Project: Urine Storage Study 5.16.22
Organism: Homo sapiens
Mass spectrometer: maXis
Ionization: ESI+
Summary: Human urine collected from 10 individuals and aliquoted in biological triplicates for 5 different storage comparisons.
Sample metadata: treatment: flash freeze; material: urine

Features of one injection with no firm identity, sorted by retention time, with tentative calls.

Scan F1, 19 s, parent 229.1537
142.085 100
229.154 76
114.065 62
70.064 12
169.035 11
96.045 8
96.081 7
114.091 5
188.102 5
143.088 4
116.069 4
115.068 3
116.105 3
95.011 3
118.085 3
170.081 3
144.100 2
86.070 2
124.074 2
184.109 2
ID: [M]+ of C11H21N2O3; best candidate, uncertain: Tmap, CC(C(=O)N1CCCC1C(=O)[O-])[N+](C)(C)C. A better scan would help confirm this. (p = 0.59).
Assigned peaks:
70.064 = C4H8N+
96.045 = C5H6NO+
96.081 = C6H10N+
114.091 = C6H12NO+
142.085 = C7H12NO2+ (C4H9NO lost)
229.154 = C11H21N2O3+ precursor
Possible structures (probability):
59% Tmap, CC(C(=O)N1CCCC1C(=O)[O-])[N+](C)(C)C as [M]+
3% C[N+](C)(C)CCC(=O)N1CCCC1C(=O)O as [M]+ (in silico)
38% not listed

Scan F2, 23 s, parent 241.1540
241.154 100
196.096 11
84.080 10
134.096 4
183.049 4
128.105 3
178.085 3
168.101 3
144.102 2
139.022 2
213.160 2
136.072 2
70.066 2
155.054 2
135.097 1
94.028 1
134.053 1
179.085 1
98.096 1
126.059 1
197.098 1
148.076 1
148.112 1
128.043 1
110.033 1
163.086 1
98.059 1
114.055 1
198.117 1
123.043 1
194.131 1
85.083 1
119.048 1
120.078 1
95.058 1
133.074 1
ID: Best ion formula, uncertain: C12H21N2O3+. (p = 0.55).
Assigned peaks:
70.066 = C4H8N+
84.080 = C5H10N+
94.028 = C5H4NO+
95.058 = C5H7N2+
98.059 = C5H8NO+
98.096 = C6H12N+
114.055 = C5H8NO2+
119.048 = C8H7O+
120.078 = C8H10N+
123.043 = C7H7O2+
128.105 = C7H14NO+
134.096 = C9H12N+
144.102 = C7H14NO2+ (C5H7NO lost)
148.076 = C9H10NO+ (C3H11NO2 lost)
148.112 = C10H14N+ (C2H7NO3 lost)
163.086 = C9H11N2O+ (C3H10O2 lost)
168.101 = C9H14NO2+ (C3H7NO lost)
178.085 = C10H12NO2+ (C2H9NO lost)
196.096 = C10H14NO3+ (C2H7N lost)
213.160 = C11H21N2O2+ (CO lost)
241.154 = C12H21N2O3+ precursor

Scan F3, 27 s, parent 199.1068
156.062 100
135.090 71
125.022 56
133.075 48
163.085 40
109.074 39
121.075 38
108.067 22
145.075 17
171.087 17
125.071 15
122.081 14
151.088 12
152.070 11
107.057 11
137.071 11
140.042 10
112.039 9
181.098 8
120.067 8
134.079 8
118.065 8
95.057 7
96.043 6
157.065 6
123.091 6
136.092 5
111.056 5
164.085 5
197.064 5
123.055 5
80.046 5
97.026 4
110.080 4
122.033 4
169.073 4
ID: Likely formula C9H14N2O3 ([M+H]+, ion C9H15N2O3+). (p = 0.99).
Assigned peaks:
96.043 = C5H6NO+
109.074 = C6H9N2+ (C3H6O3 lost)
112.039 = C5H6NO2+ (C4H9NO lost)
118.065 = C8H8N+ (CH7NO3 lost)
121.075 = C7H9N2+ (C2H6O3 lost)
123.055 = C6H7N2O+ (C3H8O2 lost)
123.091 = C7H11N2+ (C2H4O3 lost)
125.022 = C6H5O3+ (C3H10N2 lost)
125.071 = C6H9N2O+ (C3H6O2 lost)
133.075 = C8H9N2+ (CH6O3 lost)
135.090 = C8H11N2+ (CH2O2 + H2O lost)
137.071 = C7H9N2O+ (C2H6O2 lost)
145.075 = C9H9N2+ (3 H2O lost)
152.070 = C8H10NO2+ (CH5NO lost)
163.085 = C9H11N2O+ (2 H2O lost)
Possible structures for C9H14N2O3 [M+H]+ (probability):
41% 2-Methyl-3-(2',3',4'-trihydroxybutyl)pyrazine, Cc1nccnc1CC(O)C(O)CO
10% 4-(6-methylpyrazin-2-yl)butane-1,2,3-triol, Cc1cncc(CC(O)C(O)CO)n1
49% not listed

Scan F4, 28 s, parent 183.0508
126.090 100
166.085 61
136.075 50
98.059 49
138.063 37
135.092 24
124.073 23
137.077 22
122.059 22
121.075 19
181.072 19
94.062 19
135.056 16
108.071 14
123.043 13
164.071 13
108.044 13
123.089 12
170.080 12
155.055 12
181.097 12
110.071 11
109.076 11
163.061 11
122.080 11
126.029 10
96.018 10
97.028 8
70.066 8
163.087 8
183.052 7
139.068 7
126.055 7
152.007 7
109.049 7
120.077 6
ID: The ion is C6H7N4O3+. A better scan would help confirm this. Some main peaks are unassigned, so the spectrum may be mixed.

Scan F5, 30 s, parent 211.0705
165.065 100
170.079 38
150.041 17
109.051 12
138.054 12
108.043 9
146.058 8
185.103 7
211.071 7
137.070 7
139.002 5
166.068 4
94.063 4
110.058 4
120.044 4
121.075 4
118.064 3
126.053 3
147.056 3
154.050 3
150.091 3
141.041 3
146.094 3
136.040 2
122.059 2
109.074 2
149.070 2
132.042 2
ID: Likely formula C9H10N2O4 ([M+H]+, ion C9H11N2O4+). Class: Carboxylic acids and derivatives. (p = 0.80).
Assigned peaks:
94.063 = C6H8N+
108.043 = C6H6NO+
137.070 = C7H9N2O+ (C2H2O3 lost)
138.054 = C7H8NO2+ (C2H3NO2 lost)
165.065 = C8H9N2O2+ (CH2O2 lost)
211.071 = C9H11N2O4+ precursor
Possible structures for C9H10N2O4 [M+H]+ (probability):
24% 2-[(1-methyl-6-oxopyridine-3-carbonyl)amino]acetic acid, Cn1cc(C(=O)NCC(=O)O)ccc1=O
76% not listed

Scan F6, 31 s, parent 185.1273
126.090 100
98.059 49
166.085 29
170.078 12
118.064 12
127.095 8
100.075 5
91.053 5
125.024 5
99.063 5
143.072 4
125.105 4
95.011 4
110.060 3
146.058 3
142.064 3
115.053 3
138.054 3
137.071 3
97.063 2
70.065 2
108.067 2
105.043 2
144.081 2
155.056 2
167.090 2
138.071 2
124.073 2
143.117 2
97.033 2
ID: Likely N-[3-(2-oxopyrrolidin-1-yl)propyl]acetamide, CC(=O)NCCCN1CCCC1=O (C9H16N2O2, [M+H]+). (p = 0.76).
Assigned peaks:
91.053 = C7H7+ (C2H10N2O2 lost)
98.059 = C5H8NO+ (C4H9NO lost)
100.075 = C5H10NO+ (C4H7NO lost)
118.064 = C8H8N+ (CH9NO2 lost)
126.090 = C7H12NO+ (*CCCN1CCCC1=O)
Possible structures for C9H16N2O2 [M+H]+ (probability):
76% N-[3-(2-oxopyrrolidin-1-yl)propyl]acetamide, CC(=O)NCCCN1CCCC1=O
24% not listed

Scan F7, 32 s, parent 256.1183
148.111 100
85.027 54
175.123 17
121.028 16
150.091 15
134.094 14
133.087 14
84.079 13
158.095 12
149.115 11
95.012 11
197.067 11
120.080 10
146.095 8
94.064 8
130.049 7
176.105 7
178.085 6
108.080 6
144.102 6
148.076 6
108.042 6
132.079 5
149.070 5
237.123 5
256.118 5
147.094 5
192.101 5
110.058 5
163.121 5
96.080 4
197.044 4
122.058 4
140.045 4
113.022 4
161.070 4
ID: [M+H]+ of C12H17NO5; best candidate, uncertain: 2-furoylcarnitine, C[N+](C)(C)CC(CC(=O)[O-])OC(=O)c1ccco1. A better scan would help confirm this. (p = 0.55).
Assigned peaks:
84.079 = C5H10N+
85.027 = C4H5O2+
94.064 = C6H8N+
95.012 = C5H3O2+
96.080 = C6H10N+
108.080 = C7H10N+
113.022 = C5H5O3+
120.080 = C8H10N+
121.028 = C7H5O2+
122.058 = C7H8NO+
130.049 = C5H8NO3+
132.079 = C9H10N+
134.094 = C9H12N+
144.102 = C7H14NO2+
146.095 = C10H12N+
148.111 = C10H14N+
150.091 = C9H12NO+
158.095 = C11H12N+ (CH6O5 lost)
176.105 = C11H14NO+ (CH4O4 lost)
178.085 = C10H12NO2+ (C2H6O3 lost)
192.101 = C11H14NO2+ (CH2O2 + H2O lost)
197.044 = C9H9O5+ (C3H9N lost)
256.118 = C12H18NO5+ precursor
Possible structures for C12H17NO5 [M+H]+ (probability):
55% 2-furoylcarnitine, C[N+](C)(C)CC(CC(=O)[O-])OC(=O)c1ccco1
45% not listed

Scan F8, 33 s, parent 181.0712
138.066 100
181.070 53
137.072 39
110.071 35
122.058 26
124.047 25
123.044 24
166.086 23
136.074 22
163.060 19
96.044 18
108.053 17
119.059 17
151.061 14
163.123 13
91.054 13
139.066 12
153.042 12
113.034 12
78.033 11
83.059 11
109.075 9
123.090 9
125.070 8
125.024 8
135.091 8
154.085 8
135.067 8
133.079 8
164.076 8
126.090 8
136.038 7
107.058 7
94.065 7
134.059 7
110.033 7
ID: [M+H]+ of C7H8N4O2; best candidate, uncertain: Theobromine, Cn1cnc2c1c(=O)[nH]c(=O)n2C. Class: Imidazopyrimidines. (p = 0.56).
Assigned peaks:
78.033 = C5H4N+
83.059 = C4H7N2+ (C3H2N2O2 lost)
94.065 = C6H8N+ (CHN3O2 lost)
96.044 = C5H6NO+ (C2H3N3O lost)
109.075 = C6H9N2+ (CN2O2 lost)
110.033 = C4H4N3O+ (C3H5NO lost)
110.071 = C5H8N3+ (C2HNO2 lost)
113.034 = C4H5N2O2+ (C3H4N2 lost)
125.070 = C6H9N2O+ (CN2O lost)
138.066 = C6H8N3O+ (HNCO lost)
151.061 = C6H7N4O+ (CH2O lost)
163.060 = C7H7N4O+ (H2O lost)
181.070 = C7H9N4O2+ precursor
Possible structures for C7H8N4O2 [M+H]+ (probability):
56% Theobromine, Cn1cnc2c1c(=O)[nH]c(=O)n2C
3% 3-ethyl-7H-purine-2,6-dione, CCn1c(=O)[nH]c(=O)c2[nH]cnc21
41% not listed
